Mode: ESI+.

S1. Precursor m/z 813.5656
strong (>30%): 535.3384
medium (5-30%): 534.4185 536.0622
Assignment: Best ion formula, uncertain: C53H73N4O3+. A better scan would help confirm this. tR 1558 s.

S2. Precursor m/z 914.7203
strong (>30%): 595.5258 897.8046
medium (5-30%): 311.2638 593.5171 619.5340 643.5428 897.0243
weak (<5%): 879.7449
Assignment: Ion C59H96NO6+, likely [M+NH4]+ of C59H92O6; structure open. Likely class: Glycerolipids. A better scan would help confirm this. tR 1550 s.
Annotated peaks: 643.5428 = C45H71O2+; 595.5258 = C37H71O5+

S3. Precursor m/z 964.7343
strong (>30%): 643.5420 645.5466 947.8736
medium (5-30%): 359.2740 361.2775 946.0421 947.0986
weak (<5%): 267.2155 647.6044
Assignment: Best ion formula, uncertain: C56H103NO9P+. tR 1545 s.

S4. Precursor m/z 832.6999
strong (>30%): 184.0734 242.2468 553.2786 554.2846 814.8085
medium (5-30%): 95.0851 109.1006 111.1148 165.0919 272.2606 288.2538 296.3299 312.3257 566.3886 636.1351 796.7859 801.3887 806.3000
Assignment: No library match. No confident formula. By mass alone: 109.1006 C8H13+, 95.0851 C7H11+. tR 1558 s.

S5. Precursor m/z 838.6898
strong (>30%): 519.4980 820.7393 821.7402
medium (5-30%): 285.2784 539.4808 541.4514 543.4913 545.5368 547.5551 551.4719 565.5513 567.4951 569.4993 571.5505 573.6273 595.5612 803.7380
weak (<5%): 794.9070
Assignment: Best ion formula, uncertain: C53H92NO6+. tR 1546 s.
Annotated peaks: 567.4951 = C35H67O5+; 543.4913 = C40H63+; 539.4808 = C37H63O2+; 285.2784 = C18H37O2+

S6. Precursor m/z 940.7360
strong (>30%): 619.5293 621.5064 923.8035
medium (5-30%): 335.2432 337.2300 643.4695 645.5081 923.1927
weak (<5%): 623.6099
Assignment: Best ion formula, uncertain: C61H98NO6+. tR 1554 s.
Annotated peaks: 645.5081 = C40H69O6+; 643.4695 = C43H63O4+; 623.6099 = C44H79O+; 621.5064 = C38H69O6+; 619.5293 = C39H71O5+; 335.2432 = C17H35O6+

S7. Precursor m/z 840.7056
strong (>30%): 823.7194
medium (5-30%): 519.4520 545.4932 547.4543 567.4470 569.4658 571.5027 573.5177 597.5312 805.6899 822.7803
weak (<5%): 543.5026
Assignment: Best ion formula, uncertain: C53H94NO6+. Some main peaks are unassigned, so the spectrum may be mixed. tR 1575 s.

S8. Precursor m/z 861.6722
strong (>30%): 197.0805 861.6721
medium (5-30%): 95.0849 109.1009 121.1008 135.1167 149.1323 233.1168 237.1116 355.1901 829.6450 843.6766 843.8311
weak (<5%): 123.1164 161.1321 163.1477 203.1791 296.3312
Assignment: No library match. No confident formula. Mass differences fit CH4O to 829.6450. By mass alone: 163.1477 C12H19+, 161.1321 C12H17+, 149.1323 C11H17+, 135.1167 C10H15+, 123.1164 C9H15+, 121.1008 C9H13+, 109.1009 C8H13+, 95.0849 C7H11+. tR 1566 s.

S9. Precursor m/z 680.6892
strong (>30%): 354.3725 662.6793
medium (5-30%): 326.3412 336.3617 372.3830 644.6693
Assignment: Probably Cer 44:0;O2, C44H89NO3, as [M+H]+. tR 1573 s.
Annotated peaks: 662.6793 = C44H88NO2+ (H2O lost); 644.6693 = C44H86NO+ (2 H2O lost); 372.3830 = C23H50NO2+; 354.3725 = C23H48NO+; 336.3617 = C23H46N+; 326.3412 = C21H44NO+

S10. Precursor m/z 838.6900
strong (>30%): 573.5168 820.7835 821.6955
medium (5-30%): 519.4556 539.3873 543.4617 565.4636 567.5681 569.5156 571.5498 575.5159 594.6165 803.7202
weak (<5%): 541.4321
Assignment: Best ion formula, uncertain: C53H92NO6+. tR 1556 s.

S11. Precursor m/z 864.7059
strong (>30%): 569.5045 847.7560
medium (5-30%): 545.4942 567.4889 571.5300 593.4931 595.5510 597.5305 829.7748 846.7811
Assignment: Best ion formula, uncertain: C55H94NO6+. A better scan would help confirm this. Some main peaks are unassigned, so the spectrum may be mixed. tR 1548 s.

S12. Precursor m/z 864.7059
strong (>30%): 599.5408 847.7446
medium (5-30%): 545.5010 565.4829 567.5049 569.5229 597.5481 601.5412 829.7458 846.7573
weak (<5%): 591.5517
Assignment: Best ion formula, uncertain: C55H94NO6+. Likely class: Glycerolipids. tR 1558 s.
Annotated peaks: 599.5408 = C43H69N+•; 565.4829 = C35H65O5+

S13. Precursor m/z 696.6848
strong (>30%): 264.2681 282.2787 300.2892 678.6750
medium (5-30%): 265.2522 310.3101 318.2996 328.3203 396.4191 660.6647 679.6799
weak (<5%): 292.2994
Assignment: Tentatively the lipid Cer 44:0;O3 (C44H89NO4, [M+H]+). tR 1552 s.
Annotated peaks: 678.6750 = C44H88NO3+ (H2O lost); 660.6647 = C44H86NO2+ (2 H2O lost); 396.4191 = C26H54NO+; 328.3203 = C20H42NO2+; 318.2996 = C18H40NO3+; 310.3101 = C20H40NO+; 300.2892 = C18H38NO2+; 292.2994 = C20H38N+; 282.2787 = C18H36NO+; 265.2522 = C18H33O+; 264.2681 = C18H34N+

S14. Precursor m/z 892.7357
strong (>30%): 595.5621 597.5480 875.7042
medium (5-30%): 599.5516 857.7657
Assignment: Best ion formula, uncertain: C57H98NO6+. A better scan would help confirm this. tR 1571 s.

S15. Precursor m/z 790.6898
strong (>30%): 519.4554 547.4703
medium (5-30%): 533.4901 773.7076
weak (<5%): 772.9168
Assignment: Ion formula C49H92NO6+; adduct and structure open. A better scan would help confirm this. Some main peaks are unassigned, so the spectrum may be mixed. tR 1574 s.

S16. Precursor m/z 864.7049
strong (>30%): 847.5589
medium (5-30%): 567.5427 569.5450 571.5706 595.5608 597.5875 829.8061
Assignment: Ion formula C55H94NO6+; adduct and structure open. A better scan would help confirm this. Some main peaks are unassigned, so the spectrum may be mixed. tR 1539 s.

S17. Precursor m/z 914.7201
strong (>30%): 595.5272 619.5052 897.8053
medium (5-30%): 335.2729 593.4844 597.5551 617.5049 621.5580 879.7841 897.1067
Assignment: Best ion formula, uncertain: C59H96NO6+. tR 1541 s.
Annotated peaks: 621.5580 = C43H73O2+; 619.5052 = C42H67O3+; 595.5272 = C37H71O5+; 335.2729 = C25H35+

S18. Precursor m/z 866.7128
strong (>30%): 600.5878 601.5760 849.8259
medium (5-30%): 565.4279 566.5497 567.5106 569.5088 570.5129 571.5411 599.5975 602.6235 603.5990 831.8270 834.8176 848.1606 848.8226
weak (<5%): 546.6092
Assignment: Best ion formula, uncertain: C55H94NO6+. What was isolated is the M+2 isotope of that ion. tR 1560 s.

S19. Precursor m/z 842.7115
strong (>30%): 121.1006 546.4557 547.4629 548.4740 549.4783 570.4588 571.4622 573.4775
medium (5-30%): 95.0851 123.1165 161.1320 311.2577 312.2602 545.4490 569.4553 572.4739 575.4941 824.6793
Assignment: Best ion formula, uncertain: C53H94NO6+. What was isolated is the M+2 isotope of that ion. tR 1568 s.

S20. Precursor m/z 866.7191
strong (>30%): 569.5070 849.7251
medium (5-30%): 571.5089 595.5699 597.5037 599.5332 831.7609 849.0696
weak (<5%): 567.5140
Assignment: Best ion formula, uncertain: C55H96NO6+. tR 1569 s.

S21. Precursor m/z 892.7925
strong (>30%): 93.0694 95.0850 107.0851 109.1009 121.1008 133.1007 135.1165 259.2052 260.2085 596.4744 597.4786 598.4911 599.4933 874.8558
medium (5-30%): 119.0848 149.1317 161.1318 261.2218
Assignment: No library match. No confident formula. By mass alone: 161.1318 C12H17+, 149.1317 C11H17+, 135.1165 C10H15+, 133.1007 C10H13+, 121.1008 C9H13+, 119.0848 C9H11+, 109.1009 C8H13+, 107.0851 C8H11+, 95.0850 C7H11+, 93.0694 C7H9+. tR 1541 s.

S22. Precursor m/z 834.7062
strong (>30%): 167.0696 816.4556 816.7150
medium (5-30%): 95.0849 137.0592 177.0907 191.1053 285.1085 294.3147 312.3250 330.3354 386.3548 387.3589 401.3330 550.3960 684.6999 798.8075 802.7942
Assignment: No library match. No confident formula. By mass alone: 95.0849 C7H11+. tR 1554 s.

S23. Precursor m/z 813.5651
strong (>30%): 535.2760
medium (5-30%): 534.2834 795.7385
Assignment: Best ion formula, uncertain: C53H73N4O3+. A better scan would help confirm this. Some main peaks are unassigned, so the spectrum may be mixed. tR 1570 s.

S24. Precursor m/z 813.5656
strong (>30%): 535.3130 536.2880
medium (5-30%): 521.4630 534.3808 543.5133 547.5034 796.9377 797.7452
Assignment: Best ion formula, uncertain: C53H73N4O3+. A better scan would help confirm this. tR 1568 s.

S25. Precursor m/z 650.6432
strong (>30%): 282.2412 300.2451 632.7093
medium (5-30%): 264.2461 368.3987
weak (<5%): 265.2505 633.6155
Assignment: Best ion formula, uncertain: C42H84NO3+. tR 1556 s.

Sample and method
Source given for the study: soil microbial community
MS platform: LTQ Orbitrap Velos Pro
Sample: treatment: rewetting with water to 19% gravimetric water; method: LC-MS/MS positive mode, reversed-phase lipidomics; material: arid grassland soil; time: 180 min after wet-up
Dataset: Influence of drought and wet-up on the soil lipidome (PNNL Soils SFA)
